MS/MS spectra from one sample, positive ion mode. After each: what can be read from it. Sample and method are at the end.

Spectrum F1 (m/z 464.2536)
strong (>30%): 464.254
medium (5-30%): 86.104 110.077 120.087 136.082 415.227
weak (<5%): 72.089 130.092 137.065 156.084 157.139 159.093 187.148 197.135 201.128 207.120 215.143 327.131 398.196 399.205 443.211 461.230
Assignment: Best ion formula, uncertain: C25H35N3NaO4+. This ion alone may not settle the call. RT 205 s.

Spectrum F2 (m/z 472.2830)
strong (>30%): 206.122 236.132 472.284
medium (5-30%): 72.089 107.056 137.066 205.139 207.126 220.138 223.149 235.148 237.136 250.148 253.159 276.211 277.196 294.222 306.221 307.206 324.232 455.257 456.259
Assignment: Best ion formula, uncertain: C26H38N3O5+. (p = 0.64). RT 205 s.
Peak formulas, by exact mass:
472.284 = precursor
455.257 = C26H35N2O5+
277.196 = C21H25+
235.148 = C18H19+
223.149 = C17H19+
Ranked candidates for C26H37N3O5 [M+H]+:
COc1cc(CCC(=O)NCCCN(CCCCN)C(=O)CCc2ccc(O)cc2)ccc1O (in silico): 0.07
COc1cc(CCC(=O)NCCCCNCCCNC(=O)CCc2ccc(O)cc2)ccc1O (in silico): 0.03
other: 0.90

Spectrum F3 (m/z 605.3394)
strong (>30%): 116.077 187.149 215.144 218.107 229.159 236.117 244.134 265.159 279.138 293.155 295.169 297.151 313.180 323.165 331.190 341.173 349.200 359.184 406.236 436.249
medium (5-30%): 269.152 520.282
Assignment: C27H49N4O11+; most likely C27H48N4O11 as [M+H]+. No structure assigned. A better scan would help confirm this. (p = 0.77). RT 206 s.
Peak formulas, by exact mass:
359.184 = C16H27N2O7+
341.173 = C16H25N2O6+
297.151 = C19H21O3+
293.155 = C20H21O2+
269.152 = C13H21N2O4+
265.159 = C19H21O+
244.134 = C15H18NO2+
229.159 = C16H21O+
215.144 = C15H19O+
187.149 = C14H19+

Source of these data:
Source: Mus musculus
Acquired on: impact
Study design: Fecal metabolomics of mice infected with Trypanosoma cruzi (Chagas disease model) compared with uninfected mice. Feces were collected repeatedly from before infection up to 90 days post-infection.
Time: day 10 post-infection
Method: LC-MS C18 positive ESI, maXis Impact
Treatment: Trypanosoma cruzi infection (CL+Luc)
Health: Chagas disease (infected)
Latitude and longitude as deposited: 32.84 N, 117.26 W
Extract: 50% methanol
Infection phase: post
Material: feces
